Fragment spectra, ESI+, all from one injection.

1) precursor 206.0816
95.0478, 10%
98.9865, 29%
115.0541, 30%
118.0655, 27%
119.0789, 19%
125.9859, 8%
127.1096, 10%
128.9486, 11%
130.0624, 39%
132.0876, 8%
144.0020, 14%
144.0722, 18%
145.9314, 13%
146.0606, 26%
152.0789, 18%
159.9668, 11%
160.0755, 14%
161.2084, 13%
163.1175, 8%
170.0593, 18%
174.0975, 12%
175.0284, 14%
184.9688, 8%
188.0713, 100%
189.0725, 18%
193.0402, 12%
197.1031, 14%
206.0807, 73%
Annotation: Likely formula C11H11NO3 ([M+H]+, ion C11H12NO3+). Elutes at 3.1 min.

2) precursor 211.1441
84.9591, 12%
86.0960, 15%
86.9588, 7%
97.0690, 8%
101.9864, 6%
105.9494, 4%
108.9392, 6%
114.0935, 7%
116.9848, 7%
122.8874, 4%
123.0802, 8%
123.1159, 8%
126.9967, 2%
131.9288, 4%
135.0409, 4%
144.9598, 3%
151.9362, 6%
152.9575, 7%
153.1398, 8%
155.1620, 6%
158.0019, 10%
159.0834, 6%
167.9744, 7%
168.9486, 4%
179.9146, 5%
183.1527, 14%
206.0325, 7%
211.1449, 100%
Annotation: Best ion formula, uncertain: C11H19N2O2+. Elutes at 2.8 min.

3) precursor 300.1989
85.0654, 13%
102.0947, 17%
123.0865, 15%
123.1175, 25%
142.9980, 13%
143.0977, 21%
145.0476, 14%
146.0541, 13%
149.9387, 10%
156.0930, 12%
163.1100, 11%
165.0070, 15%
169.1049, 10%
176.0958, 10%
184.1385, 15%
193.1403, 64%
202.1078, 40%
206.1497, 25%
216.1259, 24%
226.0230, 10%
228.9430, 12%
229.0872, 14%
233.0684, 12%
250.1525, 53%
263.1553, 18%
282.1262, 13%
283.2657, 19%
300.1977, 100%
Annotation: Small ions: 85.0654 C5H9O+. No formula scored well. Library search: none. Elutes at 2.7 min.

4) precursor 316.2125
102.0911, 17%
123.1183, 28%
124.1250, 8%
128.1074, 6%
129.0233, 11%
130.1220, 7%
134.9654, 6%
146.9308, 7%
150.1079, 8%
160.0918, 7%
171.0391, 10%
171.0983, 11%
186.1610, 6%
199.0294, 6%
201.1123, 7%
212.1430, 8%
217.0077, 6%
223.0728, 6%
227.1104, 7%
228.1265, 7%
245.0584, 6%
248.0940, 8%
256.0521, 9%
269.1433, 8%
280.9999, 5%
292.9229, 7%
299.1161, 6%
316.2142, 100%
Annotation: Small ions: 128.1074 C7H14NO+, 102.0911 C5H12NO+. No formula scored well. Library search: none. Elutes at 2.6 min.

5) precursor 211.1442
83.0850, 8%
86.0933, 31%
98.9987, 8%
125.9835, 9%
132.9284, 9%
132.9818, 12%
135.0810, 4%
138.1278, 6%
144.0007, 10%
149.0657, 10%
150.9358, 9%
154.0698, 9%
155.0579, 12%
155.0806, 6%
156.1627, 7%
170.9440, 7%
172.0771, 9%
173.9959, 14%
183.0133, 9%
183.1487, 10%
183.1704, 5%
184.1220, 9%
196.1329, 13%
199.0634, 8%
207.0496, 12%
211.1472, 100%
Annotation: Mass differences fit CO to 183.1487, C4H8 to 155.0806. Small ions: 138.1278 C9H16N+, 135.0810 C9H11O+. No formula scored well. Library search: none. Elutes at 2.8 min.

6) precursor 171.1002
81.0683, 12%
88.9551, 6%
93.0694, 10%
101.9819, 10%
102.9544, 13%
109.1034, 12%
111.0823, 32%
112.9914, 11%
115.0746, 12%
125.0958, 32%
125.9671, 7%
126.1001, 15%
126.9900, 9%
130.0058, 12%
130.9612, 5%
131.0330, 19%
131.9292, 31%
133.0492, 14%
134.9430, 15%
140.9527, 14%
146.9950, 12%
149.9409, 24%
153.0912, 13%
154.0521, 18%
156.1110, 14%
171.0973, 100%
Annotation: Mass differences fit CH2O2 to 125.0958. Small ions: 153.0912 C9H13O2+, 125.0958 C8H13O+. No formula scored well. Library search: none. Elutes at 2.9 min.

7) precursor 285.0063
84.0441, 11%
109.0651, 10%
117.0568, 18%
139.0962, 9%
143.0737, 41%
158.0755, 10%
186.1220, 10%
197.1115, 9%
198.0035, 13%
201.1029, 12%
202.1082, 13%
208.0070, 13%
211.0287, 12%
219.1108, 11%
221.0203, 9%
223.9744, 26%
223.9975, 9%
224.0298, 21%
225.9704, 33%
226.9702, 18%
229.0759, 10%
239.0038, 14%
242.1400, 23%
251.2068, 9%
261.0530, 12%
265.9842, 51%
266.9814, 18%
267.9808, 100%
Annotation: Mass differences fit NH3 to 267.9808. Small ions: 84.0441 C4H6NO+. No formula scored well. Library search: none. Elutes at 2.9 min.

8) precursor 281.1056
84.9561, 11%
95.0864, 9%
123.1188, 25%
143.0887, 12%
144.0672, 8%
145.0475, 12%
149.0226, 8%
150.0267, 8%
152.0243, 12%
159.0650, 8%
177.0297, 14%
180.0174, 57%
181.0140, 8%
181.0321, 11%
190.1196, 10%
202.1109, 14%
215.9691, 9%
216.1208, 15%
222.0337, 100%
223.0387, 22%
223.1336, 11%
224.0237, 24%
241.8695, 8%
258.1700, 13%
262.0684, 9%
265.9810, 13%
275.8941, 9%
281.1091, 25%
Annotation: Best ion formula, uncertain: C14H18ClN2O2+. This scan alone may not settle the call. Some main peaks are unassigned, so the spectrum may be mixed. Elutes at 3.0 min.

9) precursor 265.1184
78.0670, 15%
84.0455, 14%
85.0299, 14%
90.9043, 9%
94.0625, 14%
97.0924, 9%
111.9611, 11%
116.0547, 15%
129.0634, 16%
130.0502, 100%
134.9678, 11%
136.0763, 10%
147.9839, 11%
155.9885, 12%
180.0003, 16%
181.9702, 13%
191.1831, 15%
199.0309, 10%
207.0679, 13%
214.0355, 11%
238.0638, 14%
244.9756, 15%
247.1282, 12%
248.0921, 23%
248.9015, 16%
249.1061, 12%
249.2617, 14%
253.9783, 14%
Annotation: Tentatively Phenylacetylglutamine, NC(=O)CCC(NC(=O)Cc1ccccc1)C(=O)O (C13H16N2O4, [M+H]+). Some main peaks are unassigned, so the spectrum may be mixed. Elutes at 2.5 min.

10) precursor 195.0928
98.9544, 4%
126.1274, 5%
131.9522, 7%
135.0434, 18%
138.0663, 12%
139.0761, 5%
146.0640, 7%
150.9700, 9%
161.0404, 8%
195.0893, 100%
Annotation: No formula scored well. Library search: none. Elutes at 2.6 min.

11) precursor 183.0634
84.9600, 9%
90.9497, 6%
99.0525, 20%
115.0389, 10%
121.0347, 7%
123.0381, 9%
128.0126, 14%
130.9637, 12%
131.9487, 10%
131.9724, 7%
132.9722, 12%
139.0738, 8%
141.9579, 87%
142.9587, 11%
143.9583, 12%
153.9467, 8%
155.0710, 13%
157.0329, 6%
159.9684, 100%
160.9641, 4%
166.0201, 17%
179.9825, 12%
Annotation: Reads as inorganic or metal-containing ion. This scan alone may not settle the call. Elutes at 3.2 min.

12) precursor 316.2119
84.0895, 2%
89.0572, 2%
102.0912, 34% <C5H12NO+>
103.0941, 6%
115.0376, 1%
116.0707, 2% <C5H10NO2+>
123.1167, 12% <C9H15+>
124.1176, 2%
136.9206, 1%
142.9783, 2%
146.9603, 1%
151.0443, 2%
162.9928, 2%
171.0981, 13%
173.1044, 2%
184.1717, 2%
199.0221, 1%
205.0437, 2%
209.0330, 1%
212.9972, 1%
215.0603, 1%
234.1816, 2%
247.0612, 1%
255.1659, 2%
257.2401, 2%
265.1945, 2%
290.9293, 2%
316.2123, 100% <C16H30NO5+ (precursor)>
Annotation: Likely formula C16H29NO5 ([M+H]+, ion C16H30NO5+). This scan alone may not settle the call. Elutes at 2.5 min.
Chance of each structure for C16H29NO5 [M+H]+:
- 16% COC(=O)CCC(=O)OCCN1C(C)(C)CC(O)CC1(C)C
- 84% other

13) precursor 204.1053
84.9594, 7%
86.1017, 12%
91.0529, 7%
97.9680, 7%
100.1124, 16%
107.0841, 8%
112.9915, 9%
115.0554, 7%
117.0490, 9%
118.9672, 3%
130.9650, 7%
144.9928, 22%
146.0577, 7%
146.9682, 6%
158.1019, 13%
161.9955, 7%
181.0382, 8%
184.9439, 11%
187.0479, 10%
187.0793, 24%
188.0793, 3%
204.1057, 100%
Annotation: Best ion formula, uncertain: C9H18NO2S+. Elutes at 3.2 min.

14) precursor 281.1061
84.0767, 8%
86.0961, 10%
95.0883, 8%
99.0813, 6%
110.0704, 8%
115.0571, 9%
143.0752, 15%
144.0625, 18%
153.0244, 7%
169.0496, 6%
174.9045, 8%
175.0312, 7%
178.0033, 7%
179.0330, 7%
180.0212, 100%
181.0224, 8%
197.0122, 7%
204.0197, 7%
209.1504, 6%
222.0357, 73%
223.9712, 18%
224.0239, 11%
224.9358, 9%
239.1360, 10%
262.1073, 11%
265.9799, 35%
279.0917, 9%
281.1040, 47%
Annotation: Best ion formula, uncertain: C14H18ClN2O2+. This scan alone may not settle the call. Some main peaks are unassigned, so the spectrum may be mixed. Elutes at 3.0 min.

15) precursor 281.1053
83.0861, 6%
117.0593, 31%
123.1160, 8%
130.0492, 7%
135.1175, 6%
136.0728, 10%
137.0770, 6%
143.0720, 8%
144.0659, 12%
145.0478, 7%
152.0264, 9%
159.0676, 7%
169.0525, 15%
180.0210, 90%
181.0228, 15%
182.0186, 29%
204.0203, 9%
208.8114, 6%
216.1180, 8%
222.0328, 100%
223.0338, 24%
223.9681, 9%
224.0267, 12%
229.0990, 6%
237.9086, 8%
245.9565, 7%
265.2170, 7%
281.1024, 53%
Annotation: Mass differences fit C3H9N to 222.0328. Small ions: 83.0861 C6H11+. No formula scored well. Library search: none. Elutes at 3.0 min.

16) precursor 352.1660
103.0500, 4% <C3H7N2O2+>
118.0626, 7%
120.0810, 100% <C8H10N+>
121.0781, 3%
132.0784, 9%
146.0594, 15% <C9H8NO+>
147.0613, 5%
149.0966, 3%
153.0060, 2%
158.0818, 2%
159.0919, 3%
170.0625, 2%
174.8754, 2%
188.0700, 43% <C11H10NO2+>
189.0713, 3%
202.1088, 2%
205.0225, 2%
205.0988, 65%
220.0584, 3%
221.0937, 2%
291.1246, 3%
306.1580, 3%
331.0888, 2%
331.1512, 3%
349.9857, 2%
350.2080, 2%
352.1678, 60% <C20H22N3O3+ (precursor)>
Annotation: [M+H]+ of C20H21N3O3; a weak lead is H-phe-trp-oh, NC(Cc1ccccc1)C(=O)NC(Cc1c[nH]c2ccccc12)C(=O)O or something close to it. Elutes at 3.2 min.
Chance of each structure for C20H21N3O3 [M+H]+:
- 64% H-phe-trp-oh, NC(Cc1ccccc1)C(=O)NC(Cc1c[nH]c2ccccc12)C(=O)O
- 36% other

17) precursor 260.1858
84.9364, 2%
85.0279, 34% <C4H5O2+>
86.0322, 2%
103.0432, 2%
124.1204, 2%
158.0602, 2%
158.9685, 2%
159.0136, 3%
162.9661, 2%
163.1107, 2%
179.0034, 2%
183.0604, 2%
183.1013, 2% <C10H15O3+>
194.9894, 2%
196.9109, 2%
200.9859, 4%
201.1095, 17%
203.0021, 2%
213.1113, 2%
220.9720, 2%
235.0096, 2%
238.0534, 2%
238.8792, 2%
238.9603, 2%
242.1569, 2%
243.1510, 3%
251.1251, 2%
260.1863, 100% <C13H26NO4+ (precursor)>
Annotation: Best ion formula, uncertain: C13H26NO4+. Elutes at 3.1 min.

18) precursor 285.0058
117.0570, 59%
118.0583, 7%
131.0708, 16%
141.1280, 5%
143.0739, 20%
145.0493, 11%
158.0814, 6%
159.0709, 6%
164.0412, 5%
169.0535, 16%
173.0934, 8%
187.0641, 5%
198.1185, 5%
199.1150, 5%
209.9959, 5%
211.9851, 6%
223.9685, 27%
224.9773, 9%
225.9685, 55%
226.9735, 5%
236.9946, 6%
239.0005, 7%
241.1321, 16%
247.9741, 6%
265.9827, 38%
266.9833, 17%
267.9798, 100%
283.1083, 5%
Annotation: Mass differences fit NH3 to 267.9798. No formula scored well. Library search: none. Elutes at 2.9 min.

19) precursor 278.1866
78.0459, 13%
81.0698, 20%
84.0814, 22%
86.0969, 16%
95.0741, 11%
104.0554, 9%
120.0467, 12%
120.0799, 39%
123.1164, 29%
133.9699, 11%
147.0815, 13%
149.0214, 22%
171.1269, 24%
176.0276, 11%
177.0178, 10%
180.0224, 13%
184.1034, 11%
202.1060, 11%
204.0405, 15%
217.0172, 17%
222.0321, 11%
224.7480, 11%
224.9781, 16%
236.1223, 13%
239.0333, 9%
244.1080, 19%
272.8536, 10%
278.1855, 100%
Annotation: Small ions: 86.0969 C5H12N+, 81.0698 C6H9+. Possible markers: 86.0969 (leucine or isoleucine immonium). No formula scored well. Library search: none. Elutes at 2.9 min.

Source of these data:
Source: Homo sapiens
Mass spectrometer: maXis 4G
Preparation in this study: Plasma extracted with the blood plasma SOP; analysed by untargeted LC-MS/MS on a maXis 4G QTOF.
Clinical group: healthy
Material: blood plasma
Data set: Nobel twin study blood plasma
Tags: blood, serum, twins, NAFLD, Cirrhosis
